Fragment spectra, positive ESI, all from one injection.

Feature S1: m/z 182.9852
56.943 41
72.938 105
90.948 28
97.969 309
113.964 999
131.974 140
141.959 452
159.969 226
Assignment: Reads as inorganic or metal-containing ion. Observed at 358 s.

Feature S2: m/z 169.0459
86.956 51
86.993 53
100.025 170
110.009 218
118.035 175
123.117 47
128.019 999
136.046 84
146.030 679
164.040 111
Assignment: Reads as magnesium adduct ion (MgC5H9N2O3+). Observed at 356 s.

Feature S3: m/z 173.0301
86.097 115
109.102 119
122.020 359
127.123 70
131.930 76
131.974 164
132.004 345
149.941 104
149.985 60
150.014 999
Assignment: Reads as inorganic or metal-containing ion. A better scan would help confirm this. Observed at 349 s.

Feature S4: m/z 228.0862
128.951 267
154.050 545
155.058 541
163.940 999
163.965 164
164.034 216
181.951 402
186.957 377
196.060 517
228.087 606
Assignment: Precursor loses CH4O to 196.060. By mass alone: 154.050 C7H8NO3+. No confident formula. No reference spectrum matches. Observed at 356 s.

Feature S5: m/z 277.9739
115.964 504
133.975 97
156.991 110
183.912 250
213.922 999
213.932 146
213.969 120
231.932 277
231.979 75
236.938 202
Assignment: Reads as inorganic or metal-containing ion. Observed at 352 s.

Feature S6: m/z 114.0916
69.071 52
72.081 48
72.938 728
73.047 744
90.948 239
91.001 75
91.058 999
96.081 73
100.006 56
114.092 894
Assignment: Ion formula C6H12NO+; adduct and structure open. A better scan would help confirm this. Much of the strong signal is not assigned to this ion. Observed at 348 s.

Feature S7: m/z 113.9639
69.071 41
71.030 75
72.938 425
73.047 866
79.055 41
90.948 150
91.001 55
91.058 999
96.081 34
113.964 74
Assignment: Reads as iron adduct ion (FeC2H4NO+). A better scan would help confirm this. Observed at 358 s.

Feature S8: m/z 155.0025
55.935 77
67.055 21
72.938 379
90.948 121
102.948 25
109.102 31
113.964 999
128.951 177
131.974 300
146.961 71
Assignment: Reads as inorganic or metal-containing ion. Observed at 348 s.

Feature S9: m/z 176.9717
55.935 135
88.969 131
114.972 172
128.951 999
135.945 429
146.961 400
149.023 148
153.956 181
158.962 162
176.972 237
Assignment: Reads as inorganic or metal-containing ion. Observed at 356 s.

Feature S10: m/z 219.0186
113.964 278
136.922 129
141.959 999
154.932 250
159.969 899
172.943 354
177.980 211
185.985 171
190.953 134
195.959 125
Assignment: Reads as inorganic or metal-containing ion. Observed at 346 s.

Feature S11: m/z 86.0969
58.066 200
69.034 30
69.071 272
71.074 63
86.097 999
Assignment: C5H12N+; most likely C5H11N as [M+H]+. No structure assigned. Observed at 346 s.
Candidates for C5H11N [M+H]+, with the chance of each: 18% 2-ethyl-3-methylaziridine, CCC1NC1C; 13% 2-ethyl-2-methylaziridine, CCC1(C)CN1; 12% Piperidine, C1CCNCC1; 9% 3-methylbut-3-en-2-amine, C=C(C)C(C)N; 8% 3-methylbut-1-en-1-amine, CC(C)C=CN; 40% not listed
Annotated peaks: 58.066: C3H8N+ (C2H4 lost); 69.071: C5H9+ (NH3 lost); 86.097: C5H12N+ (precursor)

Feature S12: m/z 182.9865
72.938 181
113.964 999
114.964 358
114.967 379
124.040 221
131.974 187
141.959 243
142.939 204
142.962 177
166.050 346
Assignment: Reads as inorganic or metal-containing ion. Observed at 358 s.

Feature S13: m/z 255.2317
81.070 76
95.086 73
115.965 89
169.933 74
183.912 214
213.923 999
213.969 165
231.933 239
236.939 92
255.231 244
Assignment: Ion formula probably C16H31O2+. This spectrum alone may not be enough to confirm it. Much of the strong signal is not assigned to this ion. Observed at 350 s.

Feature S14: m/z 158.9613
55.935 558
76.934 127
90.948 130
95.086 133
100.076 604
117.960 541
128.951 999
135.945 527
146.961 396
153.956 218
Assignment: Reads as inorganic or metal-containing ion. Observed at 353 s.

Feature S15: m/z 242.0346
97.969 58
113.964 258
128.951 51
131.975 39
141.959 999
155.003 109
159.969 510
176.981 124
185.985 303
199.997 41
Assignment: Reads as inorganic or metal-containing ion. Observed at 354 s.

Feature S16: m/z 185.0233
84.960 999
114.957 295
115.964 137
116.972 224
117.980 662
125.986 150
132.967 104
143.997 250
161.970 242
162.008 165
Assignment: Reads as inorganic or metal-containing ion. Observed at 353 s.

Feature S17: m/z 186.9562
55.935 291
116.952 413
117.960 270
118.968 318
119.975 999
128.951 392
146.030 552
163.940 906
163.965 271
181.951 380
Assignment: Reads as inorganic or metal-containing ion. Observed at 355 s.

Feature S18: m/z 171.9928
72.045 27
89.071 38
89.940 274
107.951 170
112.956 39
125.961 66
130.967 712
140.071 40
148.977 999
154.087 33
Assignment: Reads as inorganic or metal-containing ion. Observed at 354 s.

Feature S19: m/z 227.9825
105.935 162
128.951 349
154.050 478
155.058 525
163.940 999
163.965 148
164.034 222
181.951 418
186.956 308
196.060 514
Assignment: Reads as iron adduct ion (FeC6H8N2O4+). Observed at 355 s.

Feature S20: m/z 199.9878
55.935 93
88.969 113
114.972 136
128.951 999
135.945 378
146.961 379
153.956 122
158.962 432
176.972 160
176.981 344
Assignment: Reads as inorganic or metal-containing ion. Observed at 349 s.

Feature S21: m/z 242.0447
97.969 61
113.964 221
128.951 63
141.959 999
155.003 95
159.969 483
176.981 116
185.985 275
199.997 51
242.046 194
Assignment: Ion formula C8H13NNaO4S+; adduct and structure open. Another ion of the same compound would help confirm this. Observed at 347 s.

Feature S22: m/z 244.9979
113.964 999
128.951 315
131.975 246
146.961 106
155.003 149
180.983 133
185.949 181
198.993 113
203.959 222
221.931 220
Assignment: Reads as inorganic or metal-containing ion. Observed at 351 s.

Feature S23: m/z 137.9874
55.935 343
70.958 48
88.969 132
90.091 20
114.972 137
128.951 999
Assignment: Reads as inorganic or metal-containing ion. Observed at 349 s.

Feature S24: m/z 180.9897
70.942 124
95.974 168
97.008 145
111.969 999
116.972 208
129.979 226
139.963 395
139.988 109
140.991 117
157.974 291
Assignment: Reads as inorganic or metal-containing ion. Observed at 347 s.

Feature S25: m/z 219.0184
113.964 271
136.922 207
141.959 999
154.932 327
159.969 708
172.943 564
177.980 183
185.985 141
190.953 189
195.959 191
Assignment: Reads as inorganic or metal-containing ion. Observed at 357 s.

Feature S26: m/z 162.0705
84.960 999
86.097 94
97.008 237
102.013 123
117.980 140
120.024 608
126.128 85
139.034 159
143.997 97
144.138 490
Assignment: Precursor loses C3H6 to 120.024. By mass alone: 86.097 C5H12N+. No confident formula. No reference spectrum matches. Observed at 348 s.

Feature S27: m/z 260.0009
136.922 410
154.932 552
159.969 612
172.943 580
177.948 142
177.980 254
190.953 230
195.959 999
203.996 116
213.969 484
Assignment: Reads as inorganic or metal-containing ion. Observed at 347 s.

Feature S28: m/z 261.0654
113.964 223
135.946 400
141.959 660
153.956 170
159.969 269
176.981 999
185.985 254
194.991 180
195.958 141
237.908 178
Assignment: Reads as iron adduct ion (FeC10H18N2ONa+). Observed at 347 s.

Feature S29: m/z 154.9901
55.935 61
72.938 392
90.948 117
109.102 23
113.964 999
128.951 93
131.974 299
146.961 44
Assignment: Reads as inorganic or metal-containing ion. Observed at 354 s.

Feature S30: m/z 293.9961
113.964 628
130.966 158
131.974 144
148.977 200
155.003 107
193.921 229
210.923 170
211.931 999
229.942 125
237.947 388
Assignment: Reads as inorganic or metal-containing ion. Observed at 353 s.

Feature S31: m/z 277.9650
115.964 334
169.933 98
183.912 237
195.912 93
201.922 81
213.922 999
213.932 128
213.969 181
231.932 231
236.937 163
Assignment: Reads as inorganic or metal-containing ion. Observed at 354 s.

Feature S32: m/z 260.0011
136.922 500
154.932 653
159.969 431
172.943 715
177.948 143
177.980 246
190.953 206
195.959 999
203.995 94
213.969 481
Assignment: Reads as inorganic or metal-containing ion. Observed at 358 s.

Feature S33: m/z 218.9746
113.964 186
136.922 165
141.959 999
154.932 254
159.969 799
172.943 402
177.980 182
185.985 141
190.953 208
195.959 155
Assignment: Reads as inorganic or metal-containing ion. Observed at 354 s.

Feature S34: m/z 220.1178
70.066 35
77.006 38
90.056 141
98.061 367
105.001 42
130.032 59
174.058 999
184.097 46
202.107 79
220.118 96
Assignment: Ion formula C9H18NO5+; adduct and structure open. Observed at 351 s.

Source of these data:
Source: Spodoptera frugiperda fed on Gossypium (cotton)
MS platform: Q Exactive
Preparation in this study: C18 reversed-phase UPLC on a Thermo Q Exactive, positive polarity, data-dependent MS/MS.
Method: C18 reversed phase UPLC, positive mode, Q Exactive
Material: larval faeces
Dataset: Massive Cotton pos gutcontent faeces
Repository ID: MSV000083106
